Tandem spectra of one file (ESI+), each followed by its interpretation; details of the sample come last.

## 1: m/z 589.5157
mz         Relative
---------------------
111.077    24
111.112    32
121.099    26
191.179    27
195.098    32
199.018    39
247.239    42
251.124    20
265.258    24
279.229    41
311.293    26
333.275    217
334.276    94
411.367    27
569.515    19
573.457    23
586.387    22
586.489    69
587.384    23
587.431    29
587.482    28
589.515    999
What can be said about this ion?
The ion is C36H70NaO4+. This ion alone may not settle the call. It comes off at 8.9 min.

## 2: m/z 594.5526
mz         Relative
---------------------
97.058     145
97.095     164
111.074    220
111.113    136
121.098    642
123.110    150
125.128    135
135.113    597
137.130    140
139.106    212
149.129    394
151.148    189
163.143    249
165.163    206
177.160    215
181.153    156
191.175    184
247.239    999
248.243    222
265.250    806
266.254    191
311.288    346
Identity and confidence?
Low-mass fragments fit 165.163 C12H21+, 163.143 C7H19N2O2+, 151.148 C11H19+. No formula scored well. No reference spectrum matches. It comes off at 8.9 min.

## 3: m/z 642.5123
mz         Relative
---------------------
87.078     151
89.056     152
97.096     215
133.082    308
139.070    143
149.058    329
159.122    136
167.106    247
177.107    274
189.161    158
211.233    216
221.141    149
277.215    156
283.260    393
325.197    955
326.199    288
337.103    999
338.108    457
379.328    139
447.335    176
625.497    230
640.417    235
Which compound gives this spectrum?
The ion is C33H72NO10+. This scan alone may not settle the call. It comes off at 8.6 min.

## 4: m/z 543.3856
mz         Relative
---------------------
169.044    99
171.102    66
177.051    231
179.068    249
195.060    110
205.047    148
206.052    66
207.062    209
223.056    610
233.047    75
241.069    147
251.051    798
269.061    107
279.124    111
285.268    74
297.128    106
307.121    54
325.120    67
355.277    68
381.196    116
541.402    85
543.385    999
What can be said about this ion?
Tentative composition C28H56NaO8+. This ion alone may not settle the call. It comes off at 8.8 min.

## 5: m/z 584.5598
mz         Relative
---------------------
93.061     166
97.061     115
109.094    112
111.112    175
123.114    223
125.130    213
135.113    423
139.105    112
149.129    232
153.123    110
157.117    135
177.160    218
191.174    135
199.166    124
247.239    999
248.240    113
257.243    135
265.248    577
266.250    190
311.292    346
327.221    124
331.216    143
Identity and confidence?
C36H74NO4+; most likely C36H70O4 as [M+NH4]+. No structure assigned. Some main peaks are unassigned, so the spectrum may be mixed. It comes off at 8.9 min.

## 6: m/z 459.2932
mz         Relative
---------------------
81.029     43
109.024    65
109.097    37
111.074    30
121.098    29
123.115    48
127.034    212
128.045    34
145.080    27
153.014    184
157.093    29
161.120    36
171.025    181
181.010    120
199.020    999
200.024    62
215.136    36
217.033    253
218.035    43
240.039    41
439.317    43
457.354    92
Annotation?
Tentative composition C24H43O8+. This scan alone may not settle the call. Some main peaks are unassigned, so the spectrum may be mixed. It comes off at 8.5 min.

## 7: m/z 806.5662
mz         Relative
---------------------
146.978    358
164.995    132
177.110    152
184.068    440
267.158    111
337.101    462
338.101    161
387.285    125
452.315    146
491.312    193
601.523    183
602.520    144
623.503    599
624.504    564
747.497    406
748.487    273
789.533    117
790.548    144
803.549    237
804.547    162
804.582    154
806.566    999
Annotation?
C46H81NO8P+; most likely C46H80NO8P as [M+H]+. No structure assigned. It comes off at 8.9 min.
Peak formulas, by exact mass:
  806.566 C46H81NO8P+ (precursor)
  790.548 C46H79O8P+•
  748.487 C42H71NO8P+
  747.497 C43H72O8P+
  623.503 C41H67O4+
  491.312 C25H48O7P+
  338.101 C19H16NO5+
  267.158 C15H23O4+
  164.995 C4H6O5P+

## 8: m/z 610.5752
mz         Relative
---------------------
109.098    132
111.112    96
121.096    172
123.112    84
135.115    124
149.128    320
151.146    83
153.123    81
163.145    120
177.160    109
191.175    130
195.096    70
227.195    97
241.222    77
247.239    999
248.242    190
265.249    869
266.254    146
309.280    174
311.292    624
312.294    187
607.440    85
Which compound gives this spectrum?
The ion is C38H76NO4+. Some main peaks are unassigned, so the spectrum may be mixed. It comes off at 8.9 min.

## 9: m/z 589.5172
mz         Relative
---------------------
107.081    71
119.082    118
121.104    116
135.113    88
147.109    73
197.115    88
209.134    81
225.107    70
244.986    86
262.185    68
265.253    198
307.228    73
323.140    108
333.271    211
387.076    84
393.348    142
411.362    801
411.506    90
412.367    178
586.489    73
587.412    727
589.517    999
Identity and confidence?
Low-mass fragments fit 135.113 C5H15N2O2+, 107.081 C3H11N2O2+. No formula scored well. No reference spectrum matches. It comes off at 8.7 min.

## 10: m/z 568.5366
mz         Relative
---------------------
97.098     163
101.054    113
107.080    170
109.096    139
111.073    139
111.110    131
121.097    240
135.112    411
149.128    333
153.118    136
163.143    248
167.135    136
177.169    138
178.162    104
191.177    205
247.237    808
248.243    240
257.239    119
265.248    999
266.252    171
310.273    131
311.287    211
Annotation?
Low-mass fragments fit 163.143 C7H19N2O2+, 149.128 C6H17N2O2+, 135.112 C5H15N2O2+. No formula scored well. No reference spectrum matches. It comes off at 9.0 min.

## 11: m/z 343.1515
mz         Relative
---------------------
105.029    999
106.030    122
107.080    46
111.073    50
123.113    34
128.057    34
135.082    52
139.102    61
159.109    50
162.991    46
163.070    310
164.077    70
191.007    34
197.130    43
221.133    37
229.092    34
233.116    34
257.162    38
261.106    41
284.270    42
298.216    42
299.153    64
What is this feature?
The ion is C20H23O5+. Some main peaks are unassigned, so the spectrum may be mixed. It comes off at 8.5 min.

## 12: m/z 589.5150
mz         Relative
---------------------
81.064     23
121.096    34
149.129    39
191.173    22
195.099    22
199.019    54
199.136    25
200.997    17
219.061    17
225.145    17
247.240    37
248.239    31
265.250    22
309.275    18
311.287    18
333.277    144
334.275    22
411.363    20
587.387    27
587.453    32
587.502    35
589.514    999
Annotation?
The ion is C36H70NaO4+. This ion alone may not settle the call. It comes off at 8.9 min.

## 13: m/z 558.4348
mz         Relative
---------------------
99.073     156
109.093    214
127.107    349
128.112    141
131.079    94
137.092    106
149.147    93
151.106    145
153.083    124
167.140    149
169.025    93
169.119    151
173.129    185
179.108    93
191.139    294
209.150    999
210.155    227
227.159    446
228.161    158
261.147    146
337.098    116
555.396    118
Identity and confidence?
Tentative composition C31H60NO7+. This scan alone may not settle the call. Some main peaks are unassigned, so the spectrum may be mixed. It comes off at 8.8 min.

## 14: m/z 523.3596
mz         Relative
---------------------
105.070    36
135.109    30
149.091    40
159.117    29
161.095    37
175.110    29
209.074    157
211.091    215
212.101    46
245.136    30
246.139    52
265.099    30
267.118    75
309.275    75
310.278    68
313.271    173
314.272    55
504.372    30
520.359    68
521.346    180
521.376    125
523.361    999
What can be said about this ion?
Tentative composition C28H52NaO7+. This scan alone may not settle the call. It comes off at 9.0 min.

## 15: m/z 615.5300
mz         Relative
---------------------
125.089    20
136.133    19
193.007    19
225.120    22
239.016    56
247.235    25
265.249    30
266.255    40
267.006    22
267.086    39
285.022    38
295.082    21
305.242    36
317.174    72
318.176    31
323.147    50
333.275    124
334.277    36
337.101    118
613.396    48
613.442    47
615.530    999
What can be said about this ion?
Tentative composition C38H72NaO4+. It comes off at 9.0 min.

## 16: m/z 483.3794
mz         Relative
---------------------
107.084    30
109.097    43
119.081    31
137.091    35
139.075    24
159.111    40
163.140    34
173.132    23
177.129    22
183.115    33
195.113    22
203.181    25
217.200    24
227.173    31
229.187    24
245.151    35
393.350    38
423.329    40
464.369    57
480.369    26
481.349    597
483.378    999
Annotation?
Tentative composition C30H52NaO3+. This scan alone may not settle the call. It comes off at 8.9 min.

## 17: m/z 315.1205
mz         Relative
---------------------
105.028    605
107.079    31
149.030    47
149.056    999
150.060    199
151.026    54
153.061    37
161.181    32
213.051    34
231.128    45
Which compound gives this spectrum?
The ion is C18H19O5+. This scan alone may not settle the call. Some main peaks are unassigned, so the spectrum may be mixed. It comes off at 8.5 min.

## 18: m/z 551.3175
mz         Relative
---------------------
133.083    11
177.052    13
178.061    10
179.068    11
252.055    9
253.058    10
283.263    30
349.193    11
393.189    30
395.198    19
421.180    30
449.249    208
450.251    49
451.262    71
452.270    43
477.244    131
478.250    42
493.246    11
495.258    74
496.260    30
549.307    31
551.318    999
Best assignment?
C28H48NaO9+; most likely C28H48O9 as [M+Na]+. No structure assigned. This ion alone may not settle the call. It comes off at 8.7 min.
Peak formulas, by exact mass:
  551.318 C28H48NaO9+ (precursor)
  478.250 C24H39NaO8+•
  477.244 C24H38NaO8+
  449.249 C23H38NaO7+
  421.180 C20H30NaO8+
  283.263 C18H35O2+
  179.068 C8H12NaO3+
  177.052 C8H10NaO3+

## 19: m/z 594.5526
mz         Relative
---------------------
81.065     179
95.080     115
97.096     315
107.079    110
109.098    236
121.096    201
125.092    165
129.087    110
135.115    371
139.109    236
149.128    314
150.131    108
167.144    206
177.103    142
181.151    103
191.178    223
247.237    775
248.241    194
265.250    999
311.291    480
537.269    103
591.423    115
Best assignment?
Tentative composition C38H73O4+. The selected precursor is its M+1 isotope peak. It comes off at 9.1 min.

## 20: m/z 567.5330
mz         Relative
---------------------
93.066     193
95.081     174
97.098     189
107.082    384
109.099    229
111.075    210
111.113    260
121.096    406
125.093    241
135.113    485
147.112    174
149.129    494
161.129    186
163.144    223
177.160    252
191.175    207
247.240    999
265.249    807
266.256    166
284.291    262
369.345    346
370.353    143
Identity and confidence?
Tentative composition C36H71O4+. Some main peaks are unassigned, so the spectrum may be mixed. It comes off at 9.1 min.

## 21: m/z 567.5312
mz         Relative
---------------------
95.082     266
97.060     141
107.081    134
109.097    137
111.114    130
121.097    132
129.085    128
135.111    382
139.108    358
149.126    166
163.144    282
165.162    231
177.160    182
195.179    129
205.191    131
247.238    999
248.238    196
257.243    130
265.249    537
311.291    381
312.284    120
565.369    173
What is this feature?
Low-mass fragments fit 163.144 C7H19N2O2+, 107.081 C3H11N2O2+. No formula scored well. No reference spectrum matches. It comes off at 9.1 min.

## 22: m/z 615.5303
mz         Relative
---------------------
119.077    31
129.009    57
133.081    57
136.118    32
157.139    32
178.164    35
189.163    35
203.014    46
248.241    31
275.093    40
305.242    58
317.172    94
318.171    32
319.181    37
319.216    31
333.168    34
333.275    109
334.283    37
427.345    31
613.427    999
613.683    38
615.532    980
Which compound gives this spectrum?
Tentative composition C38H72NaO4+. This ion alone may not settle the call. It comes off at 8.8 min.

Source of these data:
Organism or sample type: Homo sapiens
Acquired on: maXis
Study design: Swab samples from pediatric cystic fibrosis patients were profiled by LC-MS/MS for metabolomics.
Method: maXis LC-MS/MS
Clinical group: pediatric cystic fibrosis
Project: Pediatric CF samples
Keywords: Cystic fibrosis, pediatric
